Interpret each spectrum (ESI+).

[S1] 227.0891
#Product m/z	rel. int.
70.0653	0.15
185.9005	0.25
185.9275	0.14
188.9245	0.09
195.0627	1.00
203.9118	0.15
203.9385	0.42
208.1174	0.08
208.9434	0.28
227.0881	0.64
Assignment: Neutral losses: CH4O to 195.0627. Fragments with one fitting formula: 70.0653 C4H8N+. Formula: undetermined. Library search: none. RT 0.5 min.

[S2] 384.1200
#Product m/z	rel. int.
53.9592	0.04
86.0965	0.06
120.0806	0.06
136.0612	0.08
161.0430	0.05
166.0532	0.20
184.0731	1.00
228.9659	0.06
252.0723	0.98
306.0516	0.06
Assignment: Fragments with one fitting formula: 120.0806 C8H10N+, 86.0965 C5H12N+. Candidate ion formulas, none certain: C14H23N3NaO6S+ 0.17. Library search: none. RT 0.6 min.

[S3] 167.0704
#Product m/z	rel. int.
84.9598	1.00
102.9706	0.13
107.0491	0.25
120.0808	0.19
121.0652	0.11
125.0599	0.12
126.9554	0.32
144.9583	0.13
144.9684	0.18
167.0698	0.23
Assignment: Likely calcium adduct ion: CaC3H15N2O3+. RT 0.7 min.

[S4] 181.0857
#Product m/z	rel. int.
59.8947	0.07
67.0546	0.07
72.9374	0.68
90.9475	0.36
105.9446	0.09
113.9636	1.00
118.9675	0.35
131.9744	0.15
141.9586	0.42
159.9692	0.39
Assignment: Ion formula probably C10H13O3+. Much of the strong signal is not assigned to this ion. RT 0.8 min.

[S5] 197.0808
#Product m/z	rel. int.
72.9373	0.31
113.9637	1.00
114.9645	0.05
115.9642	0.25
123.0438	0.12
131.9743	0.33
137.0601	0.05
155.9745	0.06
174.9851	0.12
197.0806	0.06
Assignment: Reads as inorganic or metal-containing ion. RT 2.4 min.

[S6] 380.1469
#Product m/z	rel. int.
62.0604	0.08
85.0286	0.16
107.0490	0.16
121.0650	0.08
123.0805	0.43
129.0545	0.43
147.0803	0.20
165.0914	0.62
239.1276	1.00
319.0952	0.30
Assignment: Neutral losses: C2H8NO4P to 239.1276. Fragments with one fitting formula: 165.0914 C10H13O2+, 129.0545 C6H9O3+, 123.0805 C8H11O+, 121.0650 C8H9O+, 107.0490 C7H7O+, 85.0286 C4H5O2+, 62.0604 C2H8NO+. Candidate ion formulas, none certain: C15H27NO8P+ 0.23; C20H23NNaO5+ 0.22. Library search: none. RT 2.6 min.

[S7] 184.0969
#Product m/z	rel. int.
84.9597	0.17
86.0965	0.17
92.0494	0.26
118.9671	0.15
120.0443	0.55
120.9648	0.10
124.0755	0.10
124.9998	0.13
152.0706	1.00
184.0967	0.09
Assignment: Likely formula C9H13NO3 ([M+H]+, ion C9H14NO3+). RT 2.9 min.
Peak formulas, by exact mass: 184.0967: C9H14NO3+ (precursor); 152.0706: C8H10NO2+ loss of CH4O; 124.0755: C7H10NO+ loss of C2H4O2; 120.0443: C7H6NO+ loss of C2H8O2; 92.0494: C6H6N+ loss of C3H8O3; 86.0965: C5H12N+ loss of C4H2O3

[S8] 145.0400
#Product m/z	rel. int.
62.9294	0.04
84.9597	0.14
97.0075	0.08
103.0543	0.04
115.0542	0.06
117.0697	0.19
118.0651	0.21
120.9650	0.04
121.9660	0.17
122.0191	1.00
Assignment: Formula: undetermined. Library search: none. RT 3.0 min.

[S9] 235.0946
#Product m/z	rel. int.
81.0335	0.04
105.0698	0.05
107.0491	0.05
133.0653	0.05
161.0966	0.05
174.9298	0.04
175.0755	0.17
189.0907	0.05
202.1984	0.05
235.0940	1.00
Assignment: Fragments with one fitting formula: 107.0491 C7H7O+, 105.0698 C8H9+, 81.0335 C5H5O+. Formula: undetermined. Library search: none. RT 3.2 min.

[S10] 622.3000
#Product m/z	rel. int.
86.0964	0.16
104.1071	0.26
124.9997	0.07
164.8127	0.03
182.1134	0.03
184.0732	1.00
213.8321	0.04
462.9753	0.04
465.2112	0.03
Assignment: Fragments with one fitting formula: 104.1071 C5H14NO+, 86.0964 C5H12N+. Formula: undetermined. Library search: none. RT 3.7 min.

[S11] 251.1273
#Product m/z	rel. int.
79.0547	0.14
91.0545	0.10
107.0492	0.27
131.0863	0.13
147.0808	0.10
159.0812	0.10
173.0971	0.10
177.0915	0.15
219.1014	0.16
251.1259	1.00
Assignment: Neutral losses: CH4O to 219.1014. Fragments with one fitting formula: 107.0492 C7H7O+, 91.0545 C7H7+, 79.0547 C6H7+. Candidate ion formulas, none certain: C14H19O4+ 0.49. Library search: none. RT 3.8 min.

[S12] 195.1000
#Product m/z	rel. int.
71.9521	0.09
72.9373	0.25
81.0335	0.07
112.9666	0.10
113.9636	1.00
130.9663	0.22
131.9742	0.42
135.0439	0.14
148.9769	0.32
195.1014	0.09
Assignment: Fragments with one fitting formula: 81.0335 C5H5O+. Formula: undetermined. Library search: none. RT 3.8 min.

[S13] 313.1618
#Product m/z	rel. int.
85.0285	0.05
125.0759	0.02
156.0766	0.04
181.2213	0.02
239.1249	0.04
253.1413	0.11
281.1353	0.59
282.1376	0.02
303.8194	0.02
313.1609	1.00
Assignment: Neutral losses: CH4O to 281.1353, C2H4O2 to 253.1413. Fragments with one fitting formula: 156.0766 C6H10N3O2+, 85.0285 C4H5O2+. Candidate ion formulas, none certain: C12H21N6O4+ 0.36. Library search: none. RT 3.9 min.

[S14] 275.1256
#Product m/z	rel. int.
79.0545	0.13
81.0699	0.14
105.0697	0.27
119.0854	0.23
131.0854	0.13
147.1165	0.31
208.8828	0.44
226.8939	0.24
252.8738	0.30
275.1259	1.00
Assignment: Ion formula probably C14H20NaO4+. This ion alone may not settle the call. RT 4.3 min.
Peak formulas, by exact mass: 275.1259: C14H20NaO4+ (precursor); 147.1165: C11H15+; 131.0854: C10H11+; 119.0854: C9H11+; 105.0697: C8H9+; 81.0699: C6H9+; 79.0545: C6H7+

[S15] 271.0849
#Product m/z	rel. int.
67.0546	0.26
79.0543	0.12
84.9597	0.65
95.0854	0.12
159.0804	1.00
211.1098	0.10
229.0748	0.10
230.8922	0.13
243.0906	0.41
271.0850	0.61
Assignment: Neutral losses: CO to 243.0906. Fragments with one fitting formula: 95.0854 C7H11+, 79.0543 C6H7+, 67.0546 C5H7+. Formula: undetermined. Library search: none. RT 4.6 min.

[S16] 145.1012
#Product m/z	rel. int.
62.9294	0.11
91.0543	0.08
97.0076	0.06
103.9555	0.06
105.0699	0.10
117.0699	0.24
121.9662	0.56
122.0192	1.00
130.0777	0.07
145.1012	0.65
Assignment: Ion formula C11H13+; adduct and structure open. May be an in-source fragment. Much of the strong signal is not assigned to this ion. RT 4.8 min.

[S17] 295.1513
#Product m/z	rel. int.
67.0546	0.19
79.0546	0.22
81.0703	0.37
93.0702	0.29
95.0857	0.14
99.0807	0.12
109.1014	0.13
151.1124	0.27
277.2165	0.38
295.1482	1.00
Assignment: Fragments with one fitting formula: 109.1014 C8H13+, 99.0807 C6H11O+, 95.0857 C7H11+, 93.0702 C7H9+, 81.0703 C6H9+, 79.0546 C6H7+, 67.0546 C5H7+. Formula: undetermined. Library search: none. RT 4.8 min.

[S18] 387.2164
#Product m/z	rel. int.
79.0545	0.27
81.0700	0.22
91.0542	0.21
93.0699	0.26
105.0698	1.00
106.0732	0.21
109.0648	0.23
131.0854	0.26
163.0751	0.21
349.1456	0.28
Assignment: Likely formula C23H30O5 ([M+H]+, ion C23H31O5+). RT 5.0 min.
Peak formulas, by exact mass: 163.0751: C10H11O2+; 131.0854: C10H11+; 109.0648: C7H9O+; 105.0698: C8H9+; 93.0699: C7H9+; 91.0542: C7H7+; 81.0700: C6H9+; 79.0545: C6H7+
Ranked candidates for C23H30O5 [M+H]+: CC=CC=CC=CC(=O)OC1C=C2COC(=O)C2(O)C2(C)CCCC(C)(C)C12 (10%); C=C(C=CC=CC=O)OC1C=C2COC(C=O)C2(O)C2(C)CCCC(C)(C)C12 (8%); O=C(O)CCCC(O)C=CC=CC=CC=CC(O)C(O)CCc1ccccc1 (8%); other (74%)

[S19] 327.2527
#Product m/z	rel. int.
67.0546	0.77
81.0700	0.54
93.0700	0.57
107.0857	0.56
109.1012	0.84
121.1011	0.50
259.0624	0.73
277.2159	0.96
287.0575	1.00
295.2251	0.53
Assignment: Likely formula C19H34O4 ([M+H]+, ion C19H35O4+). Class: Fatty Acyls. RT 5.1 min.
Peak formulas, by exact mass: 277.2159: C18H29O2+ loss of CH6O2; 121.1011: C9H13+; 109.1012: C8H13+; 107.0857: C8H11+; 93.0700: C7H9+; 81.0700: C6H9+; 67.0546: C5H7+
Ranked candidates for C19H34O4 [M+H]+: CCCCCC(=O)CCCC(=O)CCCCCCCC(=O)OC (in silico) (12%); other (88%)

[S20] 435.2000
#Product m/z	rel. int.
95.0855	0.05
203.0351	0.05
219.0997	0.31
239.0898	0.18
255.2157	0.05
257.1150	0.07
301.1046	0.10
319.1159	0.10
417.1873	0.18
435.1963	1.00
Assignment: Likely formula C21H32O8 ([M+Na]+, ion C21H32NaO8+). A better scan would help confirm this. RT 5.1 min.
Peak formulas, by exact mass: 435.1963: C21H32NaO8+ (precursor); 417.1873: C21H30NaO7+ loss of H2O; 319.1159: C15H20NaO6+; 301.1046: C15H18NaO5+; 257.1150: C14H18NaO3+; 239.0898: C10H16NaO5+; 219.0997: C11H16NaO3+; 95.0855: C7H11+

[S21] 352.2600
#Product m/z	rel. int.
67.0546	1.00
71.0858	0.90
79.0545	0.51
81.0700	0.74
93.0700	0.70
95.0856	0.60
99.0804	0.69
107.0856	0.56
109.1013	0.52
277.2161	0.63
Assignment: Fragments with one fitting formula: 109.1013 C8H13+, 107.0856 C8H11+, 99.0804 C6H11O+, 95.0856 C7H11+, 93.0700 C7H9+, 81.0700 C6H9+, 79.0545 C6H7+, 71.0858 C5H11+, 67.0546 C5H7+. Candidate ion formulas, none certain: C19H34N3O3+ 0.23. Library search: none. RT 5.1 min.

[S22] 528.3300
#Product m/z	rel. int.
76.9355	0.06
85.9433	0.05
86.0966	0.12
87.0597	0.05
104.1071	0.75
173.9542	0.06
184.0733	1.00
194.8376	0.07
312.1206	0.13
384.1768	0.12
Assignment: Tentatively the lipid LPC 16:0;O2 (C24H50NO9P, [M+H]+). RT 5.3 min.
Peak formulas, by exact mass: 384.1768: C15H31NO8P+; 312.1206: C11H23NO7P+; 184.0733: C5H15NO4P+; 104.1071: C5H14NO+; 86.0966: C5H12N+

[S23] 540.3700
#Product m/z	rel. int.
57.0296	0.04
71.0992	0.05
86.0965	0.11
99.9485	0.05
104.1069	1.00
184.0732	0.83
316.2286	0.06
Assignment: Fragments with one fitting formula: 104.1069 C5H14NO+, 86.0965 C5H12N+. Formula: undetermined. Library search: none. RT 5.5 min.

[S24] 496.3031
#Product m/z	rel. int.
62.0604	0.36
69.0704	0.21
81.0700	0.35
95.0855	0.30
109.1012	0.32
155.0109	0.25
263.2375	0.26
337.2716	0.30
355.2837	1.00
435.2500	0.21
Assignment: Tentatively CCCCCCCCC=CCCCCCCCC(=O)OCC(COP(=O)(O)OCCN)OO or a related isomer (C23H46NO8P, [M+H]+). Class: Glycerophospholipids. RT 5.5 min.
Peak formulas, by exact mass: 435.2500: C21H40O7P+ loss of C2H7NO; 355.2837: C21H39O4+; 263.2375: C18H31O+; 155.0109: C3H8O5P+; 109.1012: C8H13+; 95.0855: C7H11+; 81.0700: C6H9+; 69.0704: C5H9+; 62.0604: C2H8NO+

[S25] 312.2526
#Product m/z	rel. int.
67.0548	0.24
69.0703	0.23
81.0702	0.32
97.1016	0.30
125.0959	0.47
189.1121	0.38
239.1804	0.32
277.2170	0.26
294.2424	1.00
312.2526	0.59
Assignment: Ion formula probably C18H34NO3+. RT 5.6 min.
Peak formulas, by exact mass: 312.2526: C18H34NO3+ (precursor); 294.2424: C18H32NO2+ loss of H2O; 277.2170: C18H29O2+ loss of H2O + NH3; 125.0959: C8H13O+; 97.1016: C7H13+; 81.0702: C6H9+; 69.0703: C5H9+; 67.0548: C5H7+

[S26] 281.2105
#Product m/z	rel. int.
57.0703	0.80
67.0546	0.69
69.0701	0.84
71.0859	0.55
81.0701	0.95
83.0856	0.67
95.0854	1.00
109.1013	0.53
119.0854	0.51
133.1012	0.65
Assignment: Ion formula probably C17H29O3+. This ion alone may not settle the call. RT 5.8 min.
Peak formulas, by exact mass: 133.1012: C10H13+; 119.0854: C9H11+; 109.1013: C8H13+; 95.0854: C7H11+; 83.0856: C6H11+; 81.0701: C6H9+; 71.0859: C5H11+; 69.0701: C5H9+; 67.0546: C5H7+; 57.0703: C4H9+

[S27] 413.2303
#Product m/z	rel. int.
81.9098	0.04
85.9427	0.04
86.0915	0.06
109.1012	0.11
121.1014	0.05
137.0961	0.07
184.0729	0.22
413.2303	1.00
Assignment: Fragments with one fitting formula: 137.0961 C9H13O+, 121.1014 C9H13+, 109.1012 C8H13+. Candidate ion formulas, none certain: C25H33O5+ 0.16. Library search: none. RT 5.9 min.

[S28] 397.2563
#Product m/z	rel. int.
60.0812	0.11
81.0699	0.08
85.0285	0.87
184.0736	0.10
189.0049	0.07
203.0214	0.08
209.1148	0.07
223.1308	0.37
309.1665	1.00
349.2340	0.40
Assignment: Fragments with one fitting formula: 85.0285 C4H5O2+, 81.0699 C6H9+, 60.0812 C3H10N+. Formula: undetermined. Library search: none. RT 6.0 min.

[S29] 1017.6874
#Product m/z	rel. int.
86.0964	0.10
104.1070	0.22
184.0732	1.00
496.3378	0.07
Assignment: Fragments with one fitting formula: 104.1070 C5H14NO+, 86.0964 C5H12N+. Formula: undetermined. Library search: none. RT 6.3 min.

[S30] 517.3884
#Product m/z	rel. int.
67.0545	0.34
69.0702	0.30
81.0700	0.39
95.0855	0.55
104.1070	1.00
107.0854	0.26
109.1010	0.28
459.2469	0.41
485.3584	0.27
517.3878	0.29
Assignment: Fragments with one fitting formula: 109.1010 C8H13+, 107.0854 C8H11+, 104.1070 C5H14NO+, 95.0855 C7H11+, 81.0700 C6H9+, 69.0702 C5H9+, 67.0545 C5H7+. Formula: undetermined. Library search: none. RT 6.6 min.

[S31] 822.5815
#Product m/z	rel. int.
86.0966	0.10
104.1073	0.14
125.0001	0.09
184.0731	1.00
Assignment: Fragments with one fitting formula: 104.1073 C5H14NO+, 86.0966 C5H12N+. Formula: undetermined. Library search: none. RT 7.9 min.

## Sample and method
Organism or sample type: Mus musculus
MS platform: Q Exactive
Extract: methanol-water (1:1)
Sex: female
Method: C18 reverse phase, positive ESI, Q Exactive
Study: ABX 3D Mouse Plates 17-21
Tags: Antibiotics, mouse models
